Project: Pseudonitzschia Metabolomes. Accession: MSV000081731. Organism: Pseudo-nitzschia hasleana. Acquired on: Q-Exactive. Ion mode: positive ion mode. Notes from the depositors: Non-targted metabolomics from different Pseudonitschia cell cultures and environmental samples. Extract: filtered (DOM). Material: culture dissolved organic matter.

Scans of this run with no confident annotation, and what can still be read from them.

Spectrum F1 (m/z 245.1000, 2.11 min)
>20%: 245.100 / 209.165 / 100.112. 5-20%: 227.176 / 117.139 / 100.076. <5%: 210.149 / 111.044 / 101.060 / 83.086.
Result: By mass alone: 100.076 C5H10NO+. No formula scored well. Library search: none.

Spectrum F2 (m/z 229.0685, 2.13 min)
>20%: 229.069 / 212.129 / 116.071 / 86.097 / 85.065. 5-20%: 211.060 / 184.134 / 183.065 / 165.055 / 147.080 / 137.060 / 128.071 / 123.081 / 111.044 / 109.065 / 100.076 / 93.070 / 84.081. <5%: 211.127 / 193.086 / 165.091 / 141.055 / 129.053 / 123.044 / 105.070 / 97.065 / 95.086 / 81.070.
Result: By mass alone: 105.070 C8H9+, 97.065 C6H9O+, 85.065 C5H9O+. No formula scored well. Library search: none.

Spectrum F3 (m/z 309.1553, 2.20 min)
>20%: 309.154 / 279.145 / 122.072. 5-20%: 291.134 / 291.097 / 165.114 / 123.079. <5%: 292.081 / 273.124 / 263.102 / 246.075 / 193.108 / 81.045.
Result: Precursor loses CH2O to 279.145. By mass alone: 165.114 C8H13N4+, 122.072 C6H8N3+, 81.045 C4H5N2+. No formula scored well. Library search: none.

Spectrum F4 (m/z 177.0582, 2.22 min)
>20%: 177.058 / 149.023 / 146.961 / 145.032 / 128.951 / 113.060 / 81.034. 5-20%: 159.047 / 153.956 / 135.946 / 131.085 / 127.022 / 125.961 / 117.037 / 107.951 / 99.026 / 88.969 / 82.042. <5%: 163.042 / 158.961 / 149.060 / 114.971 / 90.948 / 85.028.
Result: Precursor loses CH4O to 145.032, C2H4O2 to 117.037. By mass alone: 113.060 C6H9O2+. No formula scored well. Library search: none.

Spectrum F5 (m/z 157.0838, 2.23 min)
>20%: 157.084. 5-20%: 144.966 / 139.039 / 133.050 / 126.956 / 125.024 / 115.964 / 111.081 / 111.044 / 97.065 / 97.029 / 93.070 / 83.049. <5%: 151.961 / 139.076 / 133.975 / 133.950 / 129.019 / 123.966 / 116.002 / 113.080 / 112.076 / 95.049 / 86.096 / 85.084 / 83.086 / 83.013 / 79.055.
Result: By mass alone: 112.076 C6H10NO+, 111.044 C6H7O2+, 97.029 C5H5O2+, 83.049 C5H7O+, 83.013 C4H3O2+. No formula scored well. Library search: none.

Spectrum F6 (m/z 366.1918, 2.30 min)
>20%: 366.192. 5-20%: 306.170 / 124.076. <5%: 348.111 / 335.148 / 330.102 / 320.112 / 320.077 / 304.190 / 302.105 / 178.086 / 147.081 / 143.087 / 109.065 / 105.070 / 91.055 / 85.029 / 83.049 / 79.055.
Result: Precursor loses C2H4O2 to 306.170. Formula candidates: C19H28NO6+, score 0.59. Assuming C19H28NO6+: peaks explained: 306.170 C17H24NO4+, 178.086 C10H12NO2+, 105.070 C8H9+, 83.049 C5H7O+, 79.055 C6H7+. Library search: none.

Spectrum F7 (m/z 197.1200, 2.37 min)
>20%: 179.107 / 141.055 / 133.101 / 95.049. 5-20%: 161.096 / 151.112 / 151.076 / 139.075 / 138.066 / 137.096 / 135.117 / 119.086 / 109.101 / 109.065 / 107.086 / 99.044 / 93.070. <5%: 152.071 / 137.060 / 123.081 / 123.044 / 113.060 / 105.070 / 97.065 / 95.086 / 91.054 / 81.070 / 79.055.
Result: No formula scored well. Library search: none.

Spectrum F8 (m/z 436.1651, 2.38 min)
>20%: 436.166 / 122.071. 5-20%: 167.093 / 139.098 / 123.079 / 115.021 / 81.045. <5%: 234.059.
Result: Formula candidates: C19H26N5O5S+, score 0.51. If right, neutral C19H25N5O5S, [M+H]+. Assuming C19H26N5O5S+: peaks explained: 167.093 C7H11N4O+, 139.098 C6H11N4+, 122.071 C6H8N3+, 115.021 C5H7OS+, 81.045 C4H5N2+. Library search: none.
